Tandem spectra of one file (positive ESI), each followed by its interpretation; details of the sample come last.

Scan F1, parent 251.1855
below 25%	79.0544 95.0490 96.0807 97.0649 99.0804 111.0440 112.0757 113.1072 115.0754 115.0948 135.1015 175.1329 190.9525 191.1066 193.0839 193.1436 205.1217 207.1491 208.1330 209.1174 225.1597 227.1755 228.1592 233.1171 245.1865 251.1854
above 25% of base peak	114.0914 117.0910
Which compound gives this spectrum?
Ion formula C12H27O5+; adduct and structure open. This scan alone may not settle the call. Retention time: 4.6 min.

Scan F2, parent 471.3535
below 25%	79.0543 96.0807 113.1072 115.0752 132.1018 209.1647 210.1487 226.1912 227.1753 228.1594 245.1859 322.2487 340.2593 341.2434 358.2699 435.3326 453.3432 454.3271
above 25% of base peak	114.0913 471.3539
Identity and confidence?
[M+H]+ of C24H46N4O5, probably NCCCCCC(=O)NCCCCCC(=O)NCCCCCC(=O)NCCCCCC(=O)O. Class: Fatty Acyls. Confidence 0.77. Retention time: 4.0 min.
Possible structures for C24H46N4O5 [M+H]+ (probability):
  NCCCCCC(=O)NCCCCCC(=O)NCCCCCC(=O)NCCCCCC(=O)O 0.77
  other 0.23
Peak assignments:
  m/z 96.0807 C6H10N+
  m/z 113.1072 C6H13N2+
  m/z 114.0913 C6H12NO+ (*C(=O)CCCCCN)
  m/z 132.1018 C6H14NO2+ (*NCCCCCC(=O)O)
  m/z 209.1647 C12H21N2O+
  m/z 226.1912 C12H24N3O+
  m/z 227.1753 C12H23N2O2+ (*C(=O)CCCCCNC(=O)CCCCCN)
  m/z 228.1594 C12H22NO3+ (*CCCCCC(=O)NCCCCCC(=O)O)
  m/z 245.1859 C12H25N2O3+ (*NCCCCCC(=O)NCCCCCC(=O)O)
  m/z 322.2487 C18H32N3O2+
  m/z 340.2593 C18H34N3O3+ (*C(=O)CCCCCNC(=O)CCCCCNC(=O)CCCCCN)
  m/z 341.2434 C18H33N2O4+ (*CCCCCC(=O)NCCCCCC(=O)NCCCCCC(=O)O)
  m/z 358.2699 C18H36N3O4+ (*NCCCCCC(=O)NCCCCCC(=O)NCCCCCC(=O)O)
  m/z 453.3432 C24H45N4O4+ (H2O lost)
  m/z 454.3271 C24H44N3O5+ (NH3 lost)
  m/z 471.3539 C24H47N4O5+ (precursor)

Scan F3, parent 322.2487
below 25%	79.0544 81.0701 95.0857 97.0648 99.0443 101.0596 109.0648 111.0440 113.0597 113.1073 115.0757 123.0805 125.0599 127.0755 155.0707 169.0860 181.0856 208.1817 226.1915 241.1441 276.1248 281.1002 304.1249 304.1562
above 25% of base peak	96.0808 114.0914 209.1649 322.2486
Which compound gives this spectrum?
Best ion formula, uncertain: C18H32N3O2+. Confidence 0.83. Retention time: 4.5 min.
Peak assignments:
  m/z 79.0544 C6H7+
  m/z 96.0808 C6H10N+
  m/z 97.0648 C6H9O+
  m/z 109.0648 C7H9O+
  m/z 113.1073 C6H13N2+
  m/z 114.0914 C6H12NO+
  m/z 209.1649 C12H21N2O+
  m/z 226.1915 C12H24N3O+ (C6H8O lost)
  m/z 322.2486 C18H32N3O2+ (precursor)

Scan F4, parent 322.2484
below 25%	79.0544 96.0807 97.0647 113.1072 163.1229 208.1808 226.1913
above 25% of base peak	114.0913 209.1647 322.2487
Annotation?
Best ion formula, uncertain: C18H32N3O2+. Confidence 0.83. Retention time: 3.8 min.
Peak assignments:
  m/z 96.0807 C6H10N+
  m/z 113.1072 C6H13N2+
  m/z 114.0913 C6H12NO+
  m/z 209.1647 C12H21N2O+
  m/z 226.1913 C12H24N3O+ (C6H8O lost)
  m/z 322.2487 C18H32N3O2+ (precursor)

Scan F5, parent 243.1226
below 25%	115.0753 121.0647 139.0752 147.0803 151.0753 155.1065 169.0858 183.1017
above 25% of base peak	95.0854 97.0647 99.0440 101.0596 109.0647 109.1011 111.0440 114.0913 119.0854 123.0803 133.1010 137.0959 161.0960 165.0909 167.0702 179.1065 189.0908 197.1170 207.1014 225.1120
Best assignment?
Likely formula C12H18O5 ([M+H]+, ion C12H19O5+). Confidence 0.82. Retention time: 4.0 min.
Peak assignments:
  m/z 95.0854 C7H11+
  m/z 97.0647 C6H9O+
  m/z 99.0440 C5H7O2+
  m/z 101.0596 C5H9O2+
  m/z 109.0647 C7H9O+
  m/z 109.1011 C8H13+
  m/z 111.0440 C6H7O2+
  m/z 115.0753 C6H11O2+
  m/z 119.0854 C9H11+
  m/z 121.0647 C8H9O+
  m/z 133.1010 C10H13+
  m/z 139.0752 C8H11O2+
  m/z 147.0803 C10H11O+ (C2H8O4 lost)
  m/z 151.0753 C9H11O2+ (C3H8O3 lost)
  m/z 155.1065 C9H15O2+ (C3H4O3 lost)
  m/z 161.0960 C11H13O+ (CH6O4 lost)
  m/z 165.0909 C10H13O2+ (C2H6O3 lost)
  m/z 167.0702 C9H11O3+ (C3H8O2 lost)
  m/z 169.0858 C9H13O3+ (C3H6O2 lost)
  m/z 179.1065 C11H15O2+ (CH2O2 + H2O lost)
  m/z 183.1017 C10H15O3+ (C2H4O2 lost)
  m/z 189.0908 C12H13O2+ (3 H2O lost)
  m/z 197.1170 C11H17O3+ (CH2O2 lost)
  m/z 207.1014 C12H15O3+ (2 H2O lost)
  m/z 225.1120 C12H17O4+ (H2O lost)

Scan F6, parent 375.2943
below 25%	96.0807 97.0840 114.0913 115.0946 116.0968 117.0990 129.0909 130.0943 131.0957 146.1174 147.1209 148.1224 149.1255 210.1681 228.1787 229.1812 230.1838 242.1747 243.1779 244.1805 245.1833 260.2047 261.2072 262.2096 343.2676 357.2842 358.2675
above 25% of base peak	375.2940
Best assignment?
Neutral losses: NH3 to 358.2675, H2O to 357.2842. Fragments with one fitting formula: 146.1174 C7H16NO2+, 129.0909 C7H13O2+, 114.0913 C6H12NO+, 96.0807 C6H10N+. Formula: undetermined. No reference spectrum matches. Retention time: 4.2 min.

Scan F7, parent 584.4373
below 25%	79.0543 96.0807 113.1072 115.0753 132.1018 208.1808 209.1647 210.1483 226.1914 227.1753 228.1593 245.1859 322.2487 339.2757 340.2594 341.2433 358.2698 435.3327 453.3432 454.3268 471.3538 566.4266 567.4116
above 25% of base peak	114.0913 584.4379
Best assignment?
[M+H]+ of C30H57N5O6, probably NCCCCCC(=O)NCCCCCC(=O)NCCCCCC(=O)NCCCCCC(=O)NCCCCCC(=O)O. Confidence 0.80. Retention time: 4.4 min.
Possible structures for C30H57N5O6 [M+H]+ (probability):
  NCCCCCC(=O)NCCCCCC(=O)NCCCCCC(=O)NCCCCCC(=O)NCCCCCC(=O)O 0.80
  other 0.20
Peak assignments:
  m/z 96.0807 C6H10N+
  m/z 113.1072 C6H13N2+
  m/z 114.0913 C6H12NO+ (*C(=O)CCCCCN)
  m/z 132.1018 C6H14NO2+ (*NCCCCCC(=O)O)
  m/z 209.1647 C12H21N2O+
  m/z 226.1914 C12H24N3O+
  m/z 227.1753 C12H23N2O2+ (*C(=O)CCCCCNC(=O)CCCCCN)
  m/z 228.1593 C12H22NO3+ (*CCCCCC(=O)NCCCCCC(=O)O)
  m/z 245.1859 C12H25N2O3+ (*NCCCCCC(=O)NCCCCCC(=O)O)
  m/z 322.2487 C18H32N3O2+
  m/z 340.2594 C18H34N3O3+ (*C(=O)CCCCCNC(=O)CCCCCNC(=O)CCCCCN)
  m/z 341.2433 C18H33N2O4+ (*CCCCCC(=O)NCCCCCC(=O)NCCCCCC(=O)O)
  m/z 358.2698 C18H36N3O4+ (*NCCCCCC(=O)NCCCCCC(=O)NCCCCCC(=O)O)
  m/z 435.3327 C24H43N4O3+
  m/z 453.3432 C24H45N4O4+ (*C(=O)CCCCCNC(=O)CCCCCNC(=O)CCCCCNC(=O)CCCCCN)
  m/z 454.3268 C24H44N3O5+ (*CCCCCC(=O)NCCCCCC(=O)NCCCCCC(=O)NCCCCCC(=O)O)
  m/z 471.3538 C24H47N4O5+ (*NCCCCCC(=O)NCCCCCC(=O)NCCCCCC(=O)NCCCCCC(=O)O)
  m/z 566.4266 C30H56N5O5+ (H2O lost)
  m/z 567.4116 C30H55N4O6+ (NH3 lost)
  m/z 584.4379 C30H58N5O6+ (precursor)

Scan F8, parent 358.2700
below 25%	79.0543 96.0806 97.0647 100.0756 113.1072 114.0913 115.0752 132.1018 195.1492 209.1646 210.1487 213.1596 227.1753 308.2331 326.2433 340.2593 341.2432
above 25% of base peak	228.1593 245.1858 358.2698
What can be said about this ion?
[M+H]+ of C18H35N3O4; best candidate, uncertain: 6-[6-(6-aminohexanoylamino)hexanoylamino]hexanoic acid, NCCCCCC(=O)NCCCCCC(=O)NCCCCCC(=O)O. Confidence 0.69. Retention time: 3.7 min.
Possible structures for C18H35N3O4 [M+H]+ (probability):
  6-[6-(6-aminohexanoylamino)hexanoylamino]hexanoic acid, NCCCCCC(=O)NCCCCCC(=O)NCCCCCC(=O)O 0.69
  other 0.31
Peak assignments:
  m/z 96.0806 C6H10N+
  m/z 100.0756 C5H10NO+
  m/z 114.0913 C6H12NO+
  m/z 115.0752 C6H11O2+
  m/z 132.1018 C6H14NO2+
  m/z 209.1646 C12H21N2O+
  m/z 213.1596 C11H21N2O2+
  m/z 227.1753 C12H23N2O2+
  m/z 228.1593 C12H22NO3+
  m/z 245.1858 C12H25N2O3+
  m/z 326.2433 C17H32N3O3+ (CH4O lost)
  m/z 340.2593 C18H34N3O3+ (H2O lost)
  m/z 341.2432 C18H33N2O4+ (NH3 lost)
  m/z 358.2698 C18H36N3O4+ (precursor)

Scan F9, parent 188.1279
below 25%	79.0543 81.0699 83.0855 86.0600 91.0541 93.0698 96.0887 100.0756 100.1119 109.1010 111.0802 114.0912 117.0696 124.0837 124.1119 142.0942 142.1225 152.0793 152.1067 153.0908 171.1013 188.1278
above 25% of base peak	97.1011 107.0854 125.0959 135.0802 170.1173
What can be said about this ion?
[M+H]+ of C9H17NO3; best candidate, uncertain: 9-amino-9-oxononanoic acid, NC(=O)CCCCCCCC(=O)O. Class: Fatty Acyls. Confidence 0.53. Retention time: 4.1 min.
Possible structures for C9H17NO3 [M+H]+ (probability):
  9-amino-9-oxononanoic acid, NC(=O)CCCCCCCC(=O)O 0.53
  8-amino-7-oxononanoic acid, CC(N)C(=O)CCCCCC(=O)O 0.07
  8-amino-2-methyl-8-oxooctanoic acid, CC(CCCCCC(N)=O)C(=O)O 0.05
  other 0.35
Peak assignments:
  m/z 79.0543 C6H7+
  m/z 83.0855 C6H11+
  m/z 93.0698 C7H9+ (C2H9NO3 lost)
  m/z 97.1011 C7H13+ (C2H5NO3 lost)
  m/z 107.0854 C8H11+ (CH7NO3 lost)
  m/z 124.1119 C8H14N+ (CH2O2 + H2O lost)
  m/z 125.0959 C8H13O+ (CH5NO2 lost)
  m/z 135.0802 C9H11O+ (2 H2O + NH3 lost)
  m/z 142.1225 C8H16NO+ (CH2O2 lost)
  m/z 152.1067 C9H14NO+ (2 H2O lost)
  m/z 153.0908 C9H13O2+ (H2O + NH3 lost)
  m/z 170.1173 C9H16NO2+ (H2O lost)
  m/z 171.1013 C9H15O3+ (NH3 lost)
  m/z 188.1278 C9H18NO3+ (precursor)

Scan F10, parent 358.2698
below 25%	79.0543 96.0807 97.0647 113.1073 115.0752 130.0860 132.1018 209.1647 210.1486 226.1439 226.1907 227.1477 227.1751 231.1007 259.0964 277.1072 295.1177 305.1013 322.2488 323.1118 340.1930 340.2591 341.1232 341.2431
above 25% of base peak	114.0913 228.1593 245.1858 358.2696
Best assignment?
[M+H]+ of C18H35N3O4, probably 6-[6-(6-aminohexanoylamino)hexanoylamino]hexanoic acid, NCCCCCC(=O)NCCCCCC(=O)NCCCCCC(=O)O. Confidence 0.71. Retention time: 3.6 min.
Possible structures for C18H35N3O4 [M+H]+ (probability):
  6-[6-(6-aminohexanoylamino)hexanoylamino]hexanoic acid, NCCCCCC(=O)NCCCCCC(=O)NCCCCCC(=O)O 0.71
  other 0.29
Peak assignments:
  m/z 96.0807 C6H10N+
  m/z 113.1073 C6H13N2+
  m/z 114.0913 C6H12NO+ (*C(=O)CCCCCN)
  m/z 132.1018 C6H14NO2+ (*NCCCCCC(=O)O)
  m/z 209.1647 C12H21N2O+
  m/z 227.1751 C12H23N2O2+ (*C(=O)CCCCCNC(=O)CCCCCN)
  m/z 228.1593 C12H22NO3+ (*CCCCCC(=O)NCCCCCC(=O)O)
  m/z 245.1858 C12H25N2O3+ (*NCCCCCC(=O)NCCCCCC(=O)O)
  m/z 322.2488 C18H32N3O2+ (2 H2O lost)
  m/z 340.2591 C18H34N3O3+ (H2O lost)
  m/z 341.2431 C18H33N2O4+ (NH3 lost)
  m/z 358.2696 C18H36N3O4+ (precursor)

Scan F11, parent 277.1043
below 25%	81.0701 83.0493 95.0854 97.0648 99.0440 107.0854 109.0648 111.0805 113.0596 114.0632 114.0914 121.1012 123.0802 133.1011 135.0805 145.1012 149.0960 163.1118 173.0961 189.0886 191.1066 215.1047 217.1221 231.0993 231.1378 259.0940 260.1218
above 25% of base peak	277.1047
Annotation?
Best ion formula, uncertain: C13H18NaO5+. Confidence 0.81. Retention time: 4.7 min.
Peak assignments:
  m/z 81.0701 C6H9+
  m/z 83.0493 C5H7O+
  m/z 95.0854 C7H11+
  m/z 97.0648 C6H9O+
  m/z 99.0440 C5H7O2+
  m/z 107.0854 C8H11+
  m/z 109.0648 C7H9O+
  m/z 111.0805 C7H11O+
  m/z 113.0596 C6H9O2+
  m/z 133.1011 C10H13+
  m/z 135.0805 C9H11O+
  m/z 145.1012 C11H13+
  m/z 149.0960 C10H13O+
  m/z 163.1118 C11H15O+
  m/z 173.0961 C12H13O+
  m/z 189.0886 C10H14NaO2+ (C3H4O3 lost)
  m/z 191.1066 C12H15O2+ (CH3NaO3 lost)
  m/z 215.1047 C12H16NaO2+ (CH2O3 lost)
  m/z 231.0993 C12H16NaO3+ (CH2O2 lost)
  m/z 259.0940 C13H16NaO4+ (H2O lost)
  m/z 277.1047 C13H18NaO5+ (precursor)

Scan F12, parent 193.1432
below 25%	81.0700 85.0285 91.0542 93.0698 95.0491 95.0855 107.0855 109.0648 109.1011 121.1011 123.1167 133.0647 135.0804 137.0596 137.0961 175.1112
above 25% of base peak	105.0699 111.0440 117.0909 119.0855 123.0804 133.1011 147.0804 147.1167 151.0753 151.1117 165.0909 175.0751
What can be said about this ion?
Likely formula C9H20O4 ([M+H]+, ion C9H21O4+). Retention time: 3.5 min.

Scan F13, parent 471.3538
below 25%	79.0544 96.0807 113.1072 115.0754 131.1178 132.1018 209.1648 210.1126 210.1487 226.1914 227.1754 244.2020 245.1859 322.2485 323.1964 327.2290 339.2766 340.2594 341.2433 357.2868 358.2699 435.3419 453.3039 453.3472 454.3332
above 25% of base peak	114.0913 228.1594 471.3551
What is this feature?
[M+H]+ of C24H46N4O5, probably NCCCCCC(=O)NCCCCCC(=O)NCCCCCC(=O)NCCCCCC(=O)O. Class: Fatty Acyls. Confidence 0.77. Retention time: 4.1 min.
Possible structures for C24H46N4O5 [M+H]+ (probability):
  NCCCCCC(=O)NCCCCCC(=O)NCCCCCC(=O)NCCCCCC(=O)O 0.77
  other 0.23
Peak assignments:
  m/z 96.0807 C6H10N+
  m/z 113.1072 C6H13N2+
  m/z 114.0913 C6H12NO+ (*C(=O)CCCCCN)
  m/z 131.1178 C6H15N2O+ (*NC(=O)CCCCCN)
  m/z 132.1018 C6H14NO2+ (*NCCCCCC(=O)O)
  m/z 209.1648 C12H21N2O+
  m/z 226.1914 C12H24N3O+
  m/z 227.1754 C12H23N2O2+ (*C(=O)CCCCCNC(=O)CCCCCN)
  m/z 228.1594 C12H22NO3+ (*CCCCCC(=O)NCCCCCC(=O)O)
  m/z 244.2020 C12H26N3O2+ (*NC(=O)CCCCCNC(=O)CCCCCN)
  m/z 245.1859 C12H25N2O3+ (*NCCCCCC(=O)NCCCCCC(=O)O)
  m/z 322.2485 C18H32N3O2+
  m/z 340.2594 C18H34N3O3+ (*C(=O)CCCCCNC(=O)CCCCCNC(=O)CCCCCN)
  m/z 341.2433 C18H33N2O4+ (*CCCCCC(=O)NCCCCCC(=O)NCCCCCC(=O)O)
  m/z 358.2699 C18H36N3O4+ (*NCCCCCC(=O)NCCCCCC(=O)NCCCCCC(=O)O)
  m/z 471.3551 C24H47N4O5+ (precursor)

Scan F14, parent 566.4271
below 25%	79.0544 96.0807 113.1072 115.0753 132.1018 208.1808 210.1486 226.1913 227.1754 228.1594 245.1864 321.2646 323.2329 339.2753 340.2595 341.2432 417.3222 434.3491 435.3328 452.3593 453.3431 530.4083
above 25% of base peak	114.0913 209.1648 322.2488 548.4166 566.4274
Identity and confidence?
Best ion formula, uncertain: C30H56N5O5+. Confidence 0.87. Retention time: 4.9 min.
Peak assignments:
  m/z 96.0807 C6H10N+
  m/z 113.1072 C6H13N2+
  m/z 114.0913 C6H12NO+
  m/z 208.1808 C12H22N3+
  m/z 209.1648 C12H21N2O+
  m/z 226.1913 C12H24N3O+
  m/z 227.1754 C12H23N2O2+
  m/z 228.1594 C12H22NO3+
  m/z 321.2646 C18H33N4O+
  m/z 322.2488 C18H32N3O2+
  m/z 339.2753 C18H35N4O2+
  m/z 340.2595 C18H34N3O3+
  m/z 341.2432 C18H33N2O4+
  m/z 434.3491 C24H44N5O2+
  m/z 435.3328 C24H43N4O3+
  m/z 452.3593 C24H46N5O3+
  m/z 453.3431 C24H45N4O4+
  m/z 548.4166 C30H54N5O4+ (H2O lost)
  m/z 566.4274 C30H56N5O5+ (precursor)

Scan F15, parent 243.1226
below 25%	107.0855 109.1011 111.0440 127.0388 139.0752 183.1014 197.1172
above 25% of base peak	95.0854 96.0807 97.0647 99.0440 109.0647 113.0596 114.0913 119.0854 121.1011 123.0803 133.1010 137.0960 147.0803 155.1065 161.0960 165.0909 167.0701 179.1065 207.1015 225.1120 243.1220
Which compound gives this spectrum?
Likely formula C12H18O5 ([M+H]+, ion C12H19O5+). Confidence 0.84. Retention time: 4.4 min.
Peak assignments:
  m/z 95.0854 C7H11+
  m/z 97.0647 C6H9O+
  m/z 99.0440 C5H7O2+
  m/z 107.0855 C8H11+
  m/z 109.0647 C7H9O+
  m/z 109.1011 C8H13+
  m/z 111.0440 C6H7O2+
  m/z 113.0596 C6H9O2+
  m/z 119.0854 C9H11+
  m/z 127.0388 C6H7O3+
  m/z 133.1010 C10H13+
  m/z 139.0752 C8H11O2+
  m/z 147.0803 C10H11O+ (C2H8O4 lost)
  m/z 155.1065 C9H15O2+ (C3H4O3 lost)
  m/z 161.0960 C11H13O+ (CH6O4 lost)
  m/z 165.0909 C10H13O2+ (C2H6O3 lost)
  m/z 167.0701 C9H11O3+ (C3H8O2 lost)
  m/z 179.1065 C11H15O2+ (CH2O2 + H2O lost)
  m/z 183.1014 C10H15O3+ (C2H4O2 lost)
  m/z 197.1172 C11H17O3+ (CH2O2 lost)
  m/z 207.1015 C12H15O3+ (2 H2O lost)
  m/z 225.1120 C12H17O4+ (H2O lost)
  m/z 243.1220 C12H19O5+ (precursor)

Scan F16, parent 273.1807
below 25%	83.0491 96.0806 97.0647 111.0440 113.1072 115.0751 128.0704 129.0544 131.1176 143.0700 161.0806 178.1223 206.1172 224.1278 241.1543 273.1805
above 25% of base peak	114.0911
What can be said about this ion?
Likely formula C13H24N2O4 ([M+H]+, ion C13H25N2O4+). Class: Fatty Acyls. Confidence 0.99. Retention time: 3.9 min.
Possible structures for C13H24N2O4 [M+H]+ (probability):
  NC(=O)CCCCCNC(=O)CCCCCC(=O)O (in silico) 0.07
  COC(=O)CCCCC(=O)NCCCCCC(N)=O (in silico) 0.05
  other 0.88
Peak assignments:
  m/z 96.0806 C6H10N+
  m/z 111.0440 C6H7O2+
  m/z 114.0911 C6H12NO+
  m/z 115.0751 C6H11O2+
  m/z 131.1176 C6H15N2O+
  m/z 206.1172 C12H16NO2+ (CH9NO2 lost)
  m/z 224.1278 C12H18NO3+ (CH7NO lost)
  m/z 241.1543 C12H21N2O3+ (CH4O lost)
  m/z 273.1805 C13H25N2O4+ (precursor)

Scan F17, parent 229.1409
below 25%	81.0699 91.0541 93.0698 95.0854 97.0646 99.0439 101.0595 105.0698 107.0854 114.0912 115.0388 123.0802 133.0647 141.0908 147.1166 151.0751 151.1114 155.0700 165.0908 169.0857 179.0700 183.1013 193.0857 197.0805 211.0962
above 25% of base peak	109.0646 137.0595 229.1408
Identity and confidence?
Ion formula C10H22NaO4+; adduct and structure open. This ion alone may not settle the call. Retention time: 4.6 min.

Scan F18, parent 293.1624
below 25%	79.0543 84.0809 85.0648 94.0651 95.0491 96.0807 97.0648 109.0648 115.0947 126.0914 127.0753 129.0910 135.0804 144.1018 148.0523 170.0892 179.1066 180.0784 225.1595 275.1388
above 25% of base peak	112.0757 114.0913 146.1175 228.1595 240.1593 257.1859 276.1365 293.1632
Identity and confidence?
Best ion formula, uncertain: C13H26ClN2O3+. Confidence 0.57. Retention time: 4.1 min.
Peak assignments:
  m/z 85.0648 C5H9O+
  m/z 94.0651 C6H8N+
  m/z 95.0491 C6H7O+
  m/z 96.0807 C6H10N+
  m/z 97.0648 C6H9O+
  m/z 112.0757 C6H10NO+
  m/z 114.0913 C6H12NO+
  m/z 126.0914 C7H12NO+
  m/z 127.0753 C7H11O2+
  m/z 129.0910 C7H13O2+
  m/z 135.0804 C9H11O+
  m/z 144.1018 C7H14NO2+
  m/z 146.1175 C7H16NO2+
  m/z 148.0523 C6H11ClNO+
  m/z 180.0784 C7H15ClNO2+
  m/z 228.1595 C12H22NO3+ (CH4ClN lost)
  m/z 257.1859 C13H25N2O3+ (HCl lost)
  m/z 276.1365 C13H23ClNO3+ (NH3 lost)
  m/z 293.1632 C13H26ClN2O3+ (precursor)

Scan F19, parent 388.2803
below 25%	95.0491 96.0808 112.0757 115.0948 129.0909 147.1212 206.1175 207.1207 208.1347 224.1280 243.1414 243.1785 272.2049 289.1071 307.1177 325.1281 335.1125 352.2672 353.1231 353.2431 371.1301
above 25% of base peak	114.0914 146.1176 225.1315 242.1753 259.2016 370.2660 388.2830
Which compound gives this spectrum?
Likely formula C19H37N3O5 ([M+H]+, ion C19H38N3O5+). This scan alone may not settle the call. Confidence 0.92. Retention time: 4.1 min.
Peak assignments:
  m/z 95.0491 C6H7O+
  m/z 96.0808 C6H10N+
  m/z 112.0757 C6H10NO+
  m/z 114.0914 C6H12NO+
  m/z 129.0909 C7H13O2+
  m/z 146.1176 C7H16NO2+
  m/z 206.1175 C12H16NO2+
  m/z 242.1753 C13H24NO3+
  m/z 259.2016 C13H27N2O3+
  m/z 353.2431 C19H33N2O4+ (H2O + NH3 lost)
  m/z 388.2830 C19H38N3O5+ (precursor)

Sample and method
Source given for the study: environmental samples
Mass spectrometer: Q Exactive
Run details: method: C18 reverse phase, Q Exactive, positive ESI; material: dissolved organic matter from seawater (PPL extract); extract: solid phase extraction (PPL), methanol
Data set: Lab ETNP 2017 and 2018
Tags: DOM, marine metabolomes
MassIVE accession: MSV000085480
